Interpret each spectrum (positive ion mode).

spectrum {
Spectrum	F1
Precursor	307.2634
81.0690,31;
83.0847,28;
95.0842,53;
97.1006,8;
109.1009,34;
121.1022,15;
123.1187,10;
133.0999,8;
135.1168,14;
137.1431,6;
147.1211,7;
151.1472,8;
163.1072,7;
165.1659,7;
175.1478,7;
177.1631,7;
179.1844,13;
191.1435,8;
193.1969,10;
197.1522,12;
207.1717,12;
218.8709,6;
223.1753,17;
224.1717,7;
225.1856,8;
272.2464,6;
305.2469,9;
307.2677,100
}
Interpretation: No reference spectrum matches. Formula: undetermined. Small ions: 135.1168 C10H15+, 109.1009 C8H13+, 97.1006 C7H13+. Eluted at 625 s.

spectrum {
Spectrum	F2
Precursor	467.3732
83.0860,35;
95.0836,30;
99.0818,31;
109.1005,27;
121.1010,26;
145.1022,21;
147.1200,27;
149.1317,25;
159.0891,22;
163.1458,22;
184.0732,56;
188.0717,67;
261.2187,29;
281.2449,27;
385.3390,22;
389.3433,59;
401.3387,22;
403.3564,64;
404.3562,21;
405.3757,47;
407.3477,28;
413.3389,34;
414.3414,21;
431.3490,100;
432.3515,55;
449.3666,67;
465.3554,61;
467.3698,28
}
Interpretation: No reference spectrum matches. Formula: undetermined. Precursor loses CH2O2 + H2O to 403.3564. Small ions: 121.1010 C9H13+, 83.0860 C6H11+. Eluted at 620 s.

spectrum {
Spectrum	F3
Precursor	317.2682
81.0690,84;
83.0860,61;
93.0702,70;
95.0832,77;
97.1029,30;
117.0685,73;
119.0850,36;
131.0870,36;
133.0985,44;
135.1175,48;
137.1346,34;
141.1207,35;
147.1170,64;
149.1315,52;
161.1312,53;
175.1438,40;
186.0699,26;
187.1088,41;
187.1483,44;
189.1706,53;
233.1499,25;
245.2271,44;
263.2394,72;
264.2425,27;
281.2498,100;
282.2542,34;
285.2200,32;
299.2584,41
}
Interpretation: Tentative composition C18H37O4+. Eluted at 651 s.

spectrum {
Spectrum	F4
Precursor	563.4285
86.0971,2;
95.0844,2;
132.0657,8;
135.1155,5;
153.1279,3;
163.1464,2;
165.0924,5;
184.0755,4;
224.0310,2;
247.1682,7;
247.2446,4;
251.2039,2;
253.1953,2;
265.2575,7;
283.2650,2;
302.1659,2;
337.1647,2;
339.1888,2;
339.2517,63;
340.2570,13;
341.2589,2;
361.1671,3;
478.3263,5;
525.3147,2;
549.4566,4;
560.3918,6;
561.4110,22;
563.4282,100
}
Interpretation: C32H60NaO6+; most likely C32H60O6 as [M+Na]+. No structure assigned. This scan alone may not settle the call. Eluted at 648 s.
Peak formulas, by exact mass: 563.4282: precursor; 153.1279: C10H17O+

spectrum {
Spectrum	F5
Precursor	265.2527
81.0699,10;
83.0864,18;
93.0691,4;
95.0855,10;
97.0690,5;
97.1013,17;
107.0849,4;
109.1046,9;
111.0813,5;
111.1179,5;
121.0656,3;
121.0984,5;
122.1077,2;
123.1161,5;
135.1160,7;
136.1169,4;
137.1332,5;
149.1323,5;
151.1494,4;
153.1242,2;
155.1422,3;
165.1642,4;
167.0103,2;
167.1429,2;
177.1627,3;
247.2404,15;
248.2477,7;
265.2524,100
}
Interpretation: Ion formula C18H33O+; adduct and structure open. This scan alone may not settle the call. Eluted at 644 s.
Peak formulas, by exact mass: 265.2524: precursor; 167.1429: C11H19O+; 165.1642: C12H21+; 155.1422: C10H19O+; 149.1323: C11H17+; 137.1332: C10H17+; 135.1160: C10H15+; 123.1161: C9H15+; 111.0813: C7H11O+; 107.0849: C8H11+; 97.1013: C7H13+; 95.0855: C7H11+; 93.0691: C7H9+; 83.0864: C6H11+; 81.0699: C6H9+

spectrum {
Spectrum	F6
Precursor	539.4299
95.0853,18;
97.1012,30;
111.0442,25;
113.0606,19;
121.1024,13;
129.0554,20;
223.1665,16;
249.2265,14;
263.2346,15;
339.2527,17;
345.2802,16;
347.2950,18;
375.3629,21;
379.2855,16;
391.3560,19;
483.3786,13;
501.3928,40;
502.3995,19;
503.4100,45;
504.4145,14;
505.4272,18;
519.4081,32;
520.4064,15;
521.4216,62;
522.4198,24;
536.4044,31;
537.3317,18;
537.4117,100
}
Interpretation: Tentative composition C32H59O6+. Eluted at 616 s.

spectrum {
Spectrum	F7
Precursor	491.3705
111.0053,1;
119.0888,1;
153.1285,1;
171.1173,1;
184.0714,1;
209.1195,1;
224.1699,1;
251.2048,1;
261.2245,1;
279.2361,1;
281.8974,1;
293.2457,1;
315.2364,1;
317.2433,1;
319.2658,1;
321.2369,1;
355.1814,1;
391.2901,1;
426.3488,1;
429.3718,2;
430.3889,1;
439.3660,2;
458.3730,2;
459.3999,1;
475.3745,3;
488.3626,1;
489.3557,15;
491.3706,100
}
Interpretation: Tentative composition C28H52NaO5+. This scan alone may not settle the call. Eluted at 637 s.

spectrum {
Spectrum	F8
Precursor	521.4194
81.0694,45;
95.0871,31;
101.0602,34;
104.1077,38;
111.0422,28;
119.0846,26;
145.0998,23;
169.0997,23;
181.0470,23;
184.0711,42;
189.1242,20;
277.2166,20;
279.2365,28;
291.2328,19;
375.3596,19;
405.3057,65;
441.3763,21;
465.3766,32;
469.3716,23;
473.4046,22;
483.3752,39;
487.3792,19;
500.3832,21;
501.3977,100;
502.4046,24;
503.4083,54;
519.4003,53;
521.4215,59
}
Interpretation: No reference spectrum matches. Formula: undetermined. Precursor loses H2O to 503.4083. Small ions: 101.0602 C5H9O2+, 81.0694 C6H9+. Eluted at 617 s.

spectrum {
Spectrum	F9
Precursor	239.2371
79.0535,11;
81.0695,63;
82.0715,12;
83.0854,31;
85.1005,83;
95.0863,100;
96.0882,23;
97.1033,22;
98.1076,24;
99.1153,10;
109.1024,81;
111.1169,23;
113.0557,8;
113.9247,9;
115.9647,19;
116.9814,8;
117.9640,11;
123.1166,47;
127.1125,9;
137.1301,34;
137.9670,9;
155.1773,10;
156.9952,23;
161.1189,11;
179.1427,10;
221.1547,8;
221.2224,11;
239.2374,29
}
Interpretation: Ion formula C16H31O+; adduct and structure open. Likely class: Fatty Acyls. This scan alone may not settle the call. Eluted at 632 s.
Candidates for C16H32O2 [M+H-H2O]+, with the chance of each: 47% Palmitic acid, CCCCCCCCCCCCCCCC(=O)O; 5% 2,3-dimethyltetradecanoic acid, CCCCCCCCCCCC(C)C(C)C(=O)O; 48% something else
Peak formulas, by exact mass: 239.2374: precursor; 127.1125: C8H15O+; 123.1166: C9H15+; 111.1169: C8H15+; 95.0863: C7H11+; 85.1005: C6H13+; 83.0854: C6H11+; 81.0695: C6H9+; 79.0535: C6H7+

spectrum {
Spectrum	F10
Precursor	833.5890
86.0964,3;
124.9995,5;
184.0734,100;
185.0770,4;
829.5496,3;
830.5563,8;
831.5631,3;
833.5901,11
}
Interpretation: Probably PC 40:7, C48H82NO8P, as [M+H]+. What was isolated is the M+1 isotope of that ion. Eluted at 636 s.

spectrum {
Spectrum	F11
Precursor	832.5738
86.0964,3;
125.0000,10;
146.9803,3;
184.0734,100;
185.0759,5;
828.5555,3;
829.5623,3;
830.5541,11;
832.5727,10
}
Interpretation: Tentative composition C48H81NO8P+. What was isolated is the M+2 isotope of that ion. Eluted at 623 s.

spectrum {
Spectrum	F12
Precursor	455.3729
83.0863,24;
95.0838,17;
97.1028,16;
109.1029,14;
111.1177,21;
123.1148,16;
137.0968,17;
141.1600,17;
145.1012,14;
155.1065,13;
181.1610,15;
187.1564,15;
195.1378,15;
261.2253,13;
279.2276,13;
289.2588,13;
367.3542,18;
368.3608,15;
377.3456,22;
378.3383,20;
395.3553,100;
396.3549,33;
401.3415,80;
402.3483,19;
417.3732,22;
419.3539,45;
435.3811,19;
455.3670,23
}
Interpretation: Tentative composition C27H51O5+. This scan alone may not settle the call. Eluted at 619 s.

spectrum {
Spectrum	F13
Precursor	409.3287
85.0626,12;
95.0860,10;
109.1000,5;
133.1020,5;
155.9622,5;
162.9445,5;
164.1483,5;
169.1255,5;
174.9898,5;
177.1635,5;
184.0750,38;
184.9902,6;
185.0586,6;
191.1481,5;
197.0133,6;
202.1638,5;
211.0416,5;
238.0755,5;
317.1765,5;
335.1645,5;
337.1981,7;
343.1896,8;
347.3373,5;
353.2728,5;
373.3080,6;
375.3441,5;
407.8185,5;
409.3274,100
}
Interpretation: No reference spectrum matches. Formula: undetermined. Precursor loses 2 H2O to 373.3080. Small ions: 95.0860 C7H11+. Eluted at 625 s.

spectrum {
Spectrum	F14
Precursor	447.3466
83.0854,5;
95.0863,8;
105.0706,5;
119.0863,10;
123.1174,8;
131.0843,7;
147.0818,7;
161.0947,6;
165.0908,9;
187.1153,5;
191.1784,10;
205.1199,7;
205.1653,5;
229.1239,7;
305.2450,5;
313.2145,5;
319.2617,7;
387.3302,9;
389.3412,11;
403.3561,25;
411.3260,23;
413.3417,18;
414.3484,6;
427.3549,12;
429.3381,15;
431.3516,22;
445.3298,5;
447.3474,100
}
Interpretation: C28H47O4+; most likely C28H46O4 as [M+H]+. No structure assigned. Eluted at 641 s.

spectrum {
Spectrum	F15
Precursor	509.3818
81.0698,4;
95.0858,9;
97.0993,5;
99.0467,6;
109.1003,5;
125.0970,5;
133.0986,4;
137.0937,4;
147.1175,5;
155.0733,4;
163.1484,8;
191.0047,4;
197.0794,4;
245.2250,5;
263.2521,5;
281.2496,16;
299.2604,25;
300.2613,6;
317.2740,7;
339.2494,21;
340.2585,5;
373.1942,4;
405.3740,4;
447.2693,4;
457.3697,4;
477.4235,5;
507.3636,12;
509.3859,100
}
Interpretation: Tentative composition C30H53O6+. This scan alone may not settle the call. Eluted at 621 s.

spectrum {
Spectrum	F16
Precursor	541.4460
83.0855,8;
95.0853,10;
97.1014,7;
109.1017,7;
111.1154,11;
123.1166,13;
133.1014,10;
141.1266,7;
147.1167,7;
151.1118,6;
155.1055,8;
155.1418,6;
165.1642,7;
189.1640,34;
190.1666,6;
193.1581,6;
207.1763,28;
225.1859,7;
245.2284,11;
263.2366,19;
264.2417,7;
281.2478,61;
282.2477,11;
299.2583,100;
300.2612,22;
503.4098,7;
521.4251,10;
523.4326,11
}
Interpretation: C32H61O6+; most likely C32H60O6 as [M+H]+. No structure assigned. Eluted at 649 s.
Peak formulas, by exact mass: 299.2583: C18H35O3+; 281.2478: C18H33O2+; 263.2366: C18H31O+; 225.1859: C14H25O2+; 193.1581: C13H21O+; 189.1640: C14H21+; 165.1642: C12H21+; 151.1118: C10H15O+; 147.1167: C11H15+; 141.1266: C9H17O+; 133.1014: C10H13+; 123.1166: C9H15+; 109.1017: C8H13+; 97.1014: C7H13+; 95.0853: C7H11+; 83.0855: C6H11+

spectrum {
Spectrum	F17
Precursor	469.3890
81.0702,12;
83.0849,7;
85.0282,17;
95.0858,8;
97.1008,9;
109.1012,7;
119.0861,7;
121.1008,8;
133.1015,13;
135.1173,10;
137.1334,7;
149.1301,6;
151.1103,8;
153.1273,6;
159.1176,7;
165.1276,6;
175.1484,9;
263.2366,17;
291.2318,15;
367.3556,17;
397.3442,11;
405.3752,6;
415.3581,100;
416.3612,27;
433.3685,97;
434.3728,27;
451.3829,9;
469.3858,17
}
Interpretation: Tentative composition C28H53O5+. Eluted at 633 s.
Peak formulas, by exact mass: 469.3858: precursor; 433.3685: C28H49O3+; 415.3581: C28H47O2+; 263.2366: C18H31O+; 175.1484: C13H19+; 165.1276: C11H17O+; 159.1176: C12H15+; 153.1273: C10H17O+; 137.1334: C10H17+; 135.1173: C10H15+; 133.1015: C10H13+; 121.1008: C9H13+; 119.0861: C9H11+; 109.1012: C8H13+; 97.1008: C7H13+; 95.0858: C7H11+; 85.0282: C4H5O2+; 83.0849: C6H11+; 81.0702: C6H9+

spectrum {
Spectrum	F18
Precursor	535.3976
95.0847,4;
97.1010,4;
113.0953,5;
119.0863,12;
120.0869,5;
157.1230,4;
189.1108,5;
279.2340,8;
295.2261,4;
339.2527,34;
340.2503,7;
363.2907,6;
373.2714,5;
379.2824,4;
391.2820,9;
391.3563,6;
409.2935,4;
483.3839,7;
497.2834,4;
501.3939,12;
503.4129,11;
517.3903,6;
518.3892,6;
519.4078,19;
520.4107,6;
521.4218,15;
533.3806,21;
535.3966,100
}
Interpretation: Tentative composition C32H55O6+. This scan alone may not settle the call. Eluted at 619 s.

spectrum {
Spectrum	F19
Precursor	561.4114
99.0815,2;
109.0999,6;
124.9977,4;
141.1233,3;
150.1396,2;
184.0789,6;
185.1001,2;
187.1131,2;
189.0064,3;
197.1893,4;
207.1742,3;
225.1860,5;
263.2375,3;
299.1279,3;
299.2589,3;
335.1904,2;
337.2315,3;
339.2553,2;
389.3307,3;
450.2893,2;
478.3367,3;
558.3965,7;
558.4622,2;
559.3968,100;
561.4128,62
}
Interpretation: Tentative composition C32H58NaO6+. Another ion of the same compound would help confirm this. Eluted at 619 s.

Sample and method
Source: Homo sapiens
MS platform: maXis 4G
Preparation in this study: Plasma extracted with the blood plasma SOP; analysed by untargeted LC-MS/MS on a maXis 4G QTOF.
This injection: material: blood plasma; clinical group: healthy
Study: Nobel twin study blood plasma
